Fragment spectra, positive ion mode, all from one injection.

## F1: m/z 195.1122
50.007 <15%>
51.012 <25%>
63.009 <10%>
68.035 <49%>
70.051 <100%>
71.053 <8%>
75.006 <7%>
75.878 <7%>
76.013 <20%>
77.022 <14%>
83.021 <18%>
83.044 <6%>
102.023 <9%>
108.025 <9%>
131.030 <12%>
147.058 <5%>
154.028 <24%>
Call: Ion formula probably C10H15N2O2+. This scan alone may not settle the call. Some main peaks are unassigned, so the spectrum may be mixed. RT = 53 s

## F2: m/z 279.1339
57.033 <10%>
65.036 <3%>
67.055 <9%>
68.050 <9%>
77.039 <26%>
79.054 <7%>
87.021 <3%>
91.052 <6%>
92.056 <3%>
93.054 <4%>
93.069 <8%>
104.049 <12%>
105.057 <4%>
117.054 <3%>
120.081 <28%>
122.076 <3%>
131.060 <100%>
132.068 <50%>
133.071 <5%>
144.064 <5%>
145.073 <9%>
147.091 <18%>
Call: [M+H]+ of C14H18N2O4, probably alpha-ribazole, Cc1cc2ncn(C3OC(CO)C(O)C3O)c2cc1C. Likely class: Nucleoside and nucleotide analogues. Estimated probability 0.76. RT = 55 s.
Annotated peaks: m/z 147.091 C9H11N2+; m/z 144.064 C6H10NO3+; m/z 131.060 C8H7N2+; m/z 120.081 C8H10N+; m/z 104.049 C7H6N+; m/z 93.069 C7H9+; m/z 79.054 C6H7+; m/z 77.039 C6H5+ phenyl; m/z 68.050 C4H6N+; m/z 67.055 C5H7+; m/z 57.033 C3H5O+
Possible structures for C14H18N2O4 [M+H]+ (probability): alpha-ribazole, Cc1cc2ncn(C3OC(CO)C(O)C3O)c2cc1C, p=0.76; 2-(5,6-dimethylbenzimidazol-1-yl)oxane-3,4,5-triol, Cc1cc2ncn(C3OCC(O)C(O)C3O)c2cc1C, p=0.04; other, p=0.20

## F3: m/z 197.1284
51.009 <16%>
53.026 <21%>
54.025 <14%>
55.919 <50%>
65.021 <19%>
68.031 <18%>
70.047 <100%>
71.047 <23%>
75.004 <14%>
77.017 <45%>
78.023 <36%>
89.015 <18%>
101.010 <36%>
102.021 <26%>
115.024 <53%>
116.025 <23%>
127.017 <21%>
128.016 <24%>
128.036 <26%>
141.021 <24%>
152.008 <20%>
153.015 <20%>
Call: Ion formula probably C10H17N2O2+. This scan alone may not settle the call. Some main peaks are unassigned, so the spectrum may be mixed. RT = 56 s

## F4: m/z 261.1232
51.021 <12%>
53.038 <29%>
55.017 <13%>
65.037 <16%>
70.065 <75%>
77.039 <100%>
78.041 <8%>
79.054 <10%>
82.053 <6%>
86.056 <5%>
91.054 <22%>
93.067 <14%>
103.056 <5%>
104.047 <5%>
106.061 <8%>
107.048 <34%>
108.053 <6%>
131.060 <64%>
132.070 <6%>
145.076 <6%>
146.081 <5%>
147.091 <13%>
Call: [M+H]+ of C14H16N2O3; probably cyclo(tyrosyl-prolyl), O=C1NC(Cc2ccc(O)cc2)C(=O)N2CCCC12 or a near isomer. Likely class: Carboxylic acids and derivatives. Estimated probability 0.70. RT = 57 s.
Annotated peaks: m/z 147.091 C9H11N2+; m/z 146.081 C6H12NO3+; m/z 145.076 C9H9N2+; m/z 131.060 C8H7N2+; m/z 107.048 C7H7O+; m/z 93.067 C2H9N2O2+; m/z 91.054 C7H7+; m/z 79.054 C6H7+; m/z 77.039 C6H5+; m/z 70.065 C4H8N+; m/z 65.037 C5H5+; m/z 55.017 C3H3O+; m/z 53.038 C4H5+
Possible structures for C14H16N2O3 [M+H]+ (probability): cyclo(tyrosyl-prolyl), O=C1NC(Cc2ccc(O)cc2)C(=O)N2CCCC12, p=0.70; other, p=0.30

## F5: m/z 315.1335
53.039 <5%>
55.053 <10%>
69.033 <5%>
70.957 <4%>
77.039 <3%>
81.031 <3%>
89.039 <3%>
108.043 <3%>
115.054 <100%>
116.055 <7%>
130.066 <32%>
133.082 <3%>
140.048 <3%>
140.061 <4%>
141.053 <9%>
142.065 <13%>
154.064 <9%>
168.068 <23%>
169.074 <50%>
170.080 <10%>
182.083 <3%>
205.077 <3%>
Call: Likely formula C17H18N2O4 ([M+H]+, ion C17H19N2O4+). Estimated probability 0.72. RT = 58 s.
Annotated peaks: m/z 170.080 C8H12NO3+; m/z 169.074 C11H9N2+; m/z 154.064 C11H8N+; m/z 142.065 C10H8N+; m/z 141.053 C7H9O3+; m/z 130.066 C9H8N+; m/z 115.054 C9H7+; m/z 69.033 C4H5O+; m/z 55.053 C4H7+; m/z 53.039 C4H5+

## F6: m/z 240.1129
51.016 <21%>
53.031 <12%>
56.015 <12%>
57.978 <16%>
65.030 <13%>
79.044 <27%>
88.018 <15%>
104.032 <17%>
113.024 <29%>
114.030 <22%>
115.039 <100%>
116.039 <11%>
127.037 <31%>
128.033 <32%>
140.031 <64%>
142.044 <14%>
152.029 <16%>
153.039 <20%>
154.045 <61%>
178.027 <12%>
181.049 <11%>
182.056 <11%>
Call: Ion formula probably C14H14N3O+. Another ion of the same compound would help confirm this. Some main peaks are unassigned, so the spectrum may be mixed. RT = 60 s

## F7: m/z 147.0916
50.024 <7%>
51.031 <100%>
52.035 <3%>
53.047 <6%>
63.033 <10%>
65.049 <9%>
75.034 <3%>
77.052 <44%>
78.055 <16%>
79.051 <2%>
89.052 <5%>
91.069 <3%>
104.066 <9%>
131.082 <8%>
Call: Composition C9H11N2+; not identified further. This scan alone may not settle the call. Some main peaks are unassigned, so the spectrum may be mixed. RT = 60 s

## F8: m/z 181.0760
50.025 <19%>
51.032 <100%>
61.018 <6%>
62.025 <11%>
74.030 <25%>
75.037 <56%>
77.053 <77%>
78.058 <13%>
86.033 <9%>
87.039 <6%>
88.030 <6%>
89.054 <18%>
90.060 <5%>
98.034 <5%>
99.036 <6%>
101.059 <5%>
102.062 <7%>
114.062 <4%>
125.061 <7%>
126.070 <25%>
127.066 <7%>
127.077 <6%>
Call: Composition C12H9N2+; not identified further. This scan alone may not settle the call. Some main peaks are unassigned, so the spectrum may be mixed. RT = 61 s

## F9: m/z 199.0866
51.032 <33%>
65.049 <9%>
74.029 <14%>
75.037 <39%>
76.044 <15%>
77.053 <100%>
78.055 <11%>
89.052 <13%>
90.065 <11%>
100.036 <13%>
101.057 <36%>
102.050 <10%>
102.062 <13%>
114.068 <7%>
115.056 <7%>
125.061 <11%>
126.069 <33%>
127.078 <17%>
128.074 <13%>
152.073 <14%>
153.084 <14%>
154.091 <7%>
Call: Composition C12H11N2O+; not identified further. This scan alone may not settle the call. Some main peaks are unassigned, so the spectrum may be mixed. RT = 62 s

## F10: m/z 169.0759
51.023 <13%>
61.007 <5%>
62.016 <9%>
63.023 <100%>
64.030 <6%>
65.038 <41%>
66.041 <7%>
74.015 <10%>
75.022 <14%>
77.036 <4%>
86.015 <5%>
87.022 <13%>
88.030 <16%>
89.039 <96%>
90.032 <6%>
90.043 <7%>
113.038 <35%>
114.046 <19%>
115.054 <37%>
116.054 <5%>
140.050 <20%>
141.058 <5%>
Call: Tentatively Norharman, c1ccc2c(c1)[nH]c1cnccc12 (C11H8N2, [M+H]+). Estimated probability 0.53. RT = 63 s.
Annotated peaks: m/z 140.050 C10H6N+ (loss of CH3N); m/z 115.054 C9H7+ (loss of C2H2N2); m/z 113.038 C9H5+ (loss of C2H4N2); m/z 90.032 C6H4N+ (loss of C5H5N); m/z 89.039 C7H5+ (loss of C4H4N2); m/z 65.038 C5H5+; m/z 63.023 C5H3+; m/z 51.023 C4H3+
Possible structures for C11H8N2 [M+H]+ (probability): Norharman, c1ccc2c(c1)[nH]c1cnccc12, p=0.53; C1=Cc2c[nH]c3cccc(c23)C=N1, p=0.04; other, p=0.43

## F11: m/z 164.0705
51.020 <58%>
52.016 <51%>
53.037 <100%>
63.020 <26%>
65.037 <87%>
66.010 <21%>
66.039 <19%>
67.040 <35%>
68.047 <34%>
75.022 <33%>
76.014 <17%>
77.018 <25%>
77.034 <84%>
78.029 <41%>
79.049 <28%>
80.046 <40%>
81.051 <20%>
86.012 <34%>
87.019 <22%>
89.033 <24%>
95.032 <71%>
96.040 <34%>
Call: Likely formula C9H9NO2 ([M+H]+, ion C9H10NO2+). Some main peaks are unassigned, so the spectrum may be mixed. RT = 65 s

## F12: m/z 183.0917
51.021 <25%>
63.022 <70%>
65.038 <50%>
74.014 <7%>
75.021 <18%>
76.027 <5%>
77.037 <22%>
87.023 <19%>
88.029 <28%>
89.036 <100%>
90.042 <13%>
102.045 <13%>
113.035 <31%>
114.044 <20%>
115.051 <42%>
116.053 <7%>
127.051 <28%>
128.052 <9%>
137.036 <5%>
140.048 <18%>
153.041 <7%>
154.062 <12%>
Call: Composition C12H11N2+; not identified further. Estimated probability 1.00. RT = 65 s.
Annotated peaks: m/z 140.048 C10H6N+ (loss of C2H5N); m/z 77.037 C6H5+; m/z 65.038 C5H5+; m/z 63.022 C5H3+; m/z 51.021 C4H3+

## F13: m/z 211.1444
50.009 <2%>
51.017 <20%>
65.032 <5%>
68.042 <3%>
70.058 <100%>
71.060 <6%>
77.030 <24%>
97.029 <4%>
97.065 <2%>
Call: Ion formula probably C11H19N2O2+. This scan alone may not settle the call. Some main peaks are unassigned, so the spectrum may be mixed. RT = 69 s

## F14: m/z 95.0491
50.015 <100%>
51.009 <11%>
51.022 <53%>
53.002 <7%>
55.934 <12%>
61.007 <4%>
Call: Likely formula C6H6O ([M+H]+, ion C6H7O+). Estimated probability 0.75. RT = 71 s.
Annotated peaks: m/z 53.002 C3HO+ (loss of C3H6); m/z 51.022 C4H3+ (loss of C2H4O)
Possible structures (probability): Phenol, Oc1ccccc1 as [M+H]+, p=0.42; 3-methylpyrylium, Cc1ccc[o+]c1 as [M]+, p=0.03; other, p=0.55

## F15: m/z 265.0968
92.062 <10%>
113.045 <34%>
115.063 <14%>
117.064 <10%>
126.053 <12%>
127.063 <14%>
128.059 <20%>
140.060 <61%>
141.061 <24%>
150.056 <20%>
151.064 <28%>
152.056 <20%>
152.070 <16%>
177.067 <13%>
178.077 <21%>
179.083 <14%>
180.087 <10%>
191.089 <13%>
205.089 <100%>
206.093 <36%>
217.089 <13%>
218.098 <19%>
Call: Composition C16H13N2O2+; not identified further. This scan alone may not settle the call. RT = 75 s

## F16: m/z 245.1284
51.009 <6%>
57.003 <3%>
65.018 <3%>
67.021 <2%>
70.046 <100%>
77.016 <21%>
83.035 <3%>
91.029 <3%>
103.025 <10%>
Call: Ion formula probably C14H17N2O2+. This scan alone may not settle the call. Some main peaks are unassigned, so the spectrum may be mixed. RT = 76 s

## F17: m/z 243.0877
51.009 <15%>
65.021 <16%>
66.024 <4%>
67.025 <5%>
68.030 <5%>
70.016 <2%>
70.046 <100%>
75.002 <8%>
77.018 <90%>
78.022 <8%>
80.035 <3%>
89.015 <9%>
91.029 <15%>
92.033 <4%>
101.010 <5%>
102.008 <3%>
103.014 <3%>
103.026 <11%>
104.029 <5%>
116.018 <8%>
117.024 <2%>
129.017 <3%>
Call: Composition C12H11N4O2+; not identified further. This scan alone may not settle the call. Some main peaks are unassigned, so the spectrum may be mixed. RT = 77 s

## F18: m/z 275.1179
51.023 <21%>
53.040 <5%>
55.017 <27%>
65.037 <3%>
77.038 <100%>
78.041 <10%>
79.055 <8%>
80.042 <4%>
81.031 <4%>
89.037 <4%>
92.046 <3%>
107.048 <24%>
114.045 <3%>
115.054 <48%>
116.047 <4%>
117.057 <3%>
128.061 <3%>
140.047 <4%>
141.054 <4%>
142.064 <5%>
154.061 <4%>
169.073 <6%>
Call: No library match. Formula: undetermined. Low-mass fragments fit 115.054 C9H7+, 79.055 C6H7+, 55.017 C3H3O+. RT = 79 s

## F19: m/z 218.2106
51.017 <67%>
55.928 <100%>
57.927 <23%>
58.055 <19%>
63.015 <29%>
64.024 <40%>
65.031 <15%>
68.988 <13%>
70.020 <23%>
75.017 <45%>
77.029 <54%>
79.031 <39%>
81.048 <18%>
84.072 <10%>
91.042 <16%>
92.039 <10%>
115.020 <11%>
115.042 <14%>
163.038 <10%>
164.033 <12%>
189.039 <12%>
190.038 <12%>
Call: Ion formula probably C12H28NO2+. This scan alone may not settle the call. Some main peaks are unassigned, so the spectrum may be mixed. RT = 82 s

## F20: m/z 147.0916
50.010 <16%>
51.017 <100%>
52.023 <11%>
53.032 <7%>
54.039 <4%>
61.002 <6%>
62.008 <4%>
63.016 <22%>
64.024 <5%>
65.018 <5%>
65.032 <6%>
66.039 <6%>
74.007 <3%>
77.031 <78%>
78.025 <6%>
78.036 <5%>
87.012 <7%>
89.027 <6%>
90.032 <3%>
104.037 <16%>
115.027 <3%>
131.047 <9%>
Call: Ion formula probably C9H11N2+. Some main peaks are unassigned, so the spectrum may be mixed. RT = 83 s

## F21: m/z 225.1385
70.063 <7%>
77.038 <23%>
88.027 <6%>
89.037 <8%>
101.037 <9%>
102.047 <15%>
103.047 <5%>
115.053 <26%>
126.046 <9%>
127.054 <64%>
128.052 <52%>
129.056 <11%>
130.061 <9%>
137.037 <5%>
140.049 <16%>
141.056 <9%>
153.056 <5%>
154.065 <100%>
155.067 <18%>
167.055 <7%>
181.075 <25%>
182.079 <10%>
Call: Likely formula C15H16N2 ([M+H]+, ion C15H17N2+). Estimated probability 0.83. RT = 86 s.
Annotated peaks: m/z 181.075 C12H9N2+ (loss of C3H8); m/z 154.065 C11H8N+ (loss of C4H9N); m/z 140.049 C10H6N+ (loss of C5H11N); m/z 127.054 C10H7+ (loss of C5H10N2); m/z 115.053 C9H7+; m/z 101.037 C8H5+; m/z 89.037 C7H5+; m/z 77.038 C6H5+
Possible structures for C15H16N2 [M+H]+ (probability): 1-butyl-9H-pyrido[3,4-b]indole, CCCCc1nccc2c1[nH]c1ccccc12, p=0.23; 1-(2-methylpropyl)-9H-pyrido[3,4-b]indole, CC(C)Cc1nccc2c1[nH]c1ccccc12, p=0.17; other, p=0.60

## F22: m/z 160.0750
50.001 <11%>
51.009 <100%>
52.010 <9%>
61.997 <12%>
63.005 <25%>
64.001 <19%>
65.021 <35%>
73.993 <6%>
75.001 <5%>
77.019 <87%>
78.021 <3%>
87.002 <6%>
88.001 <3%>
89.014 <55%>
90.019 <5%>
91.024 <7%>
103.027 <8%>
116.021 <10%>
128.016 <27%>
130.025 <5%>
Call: Composition C10H10NO+; not identified further. This scan alone may not settle the call. Some main peaks are unassigned, so the spectrum may be mixed. RT = 89 s

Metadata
Sample origin: Antarctic bacteria
Acquired on: Agilent QTOF
Sample: medium: M2
Data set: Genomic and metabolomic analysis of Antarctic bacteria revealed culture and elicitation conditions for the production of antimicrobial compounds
Tags: Metabolome, Antarctic, Bacteria
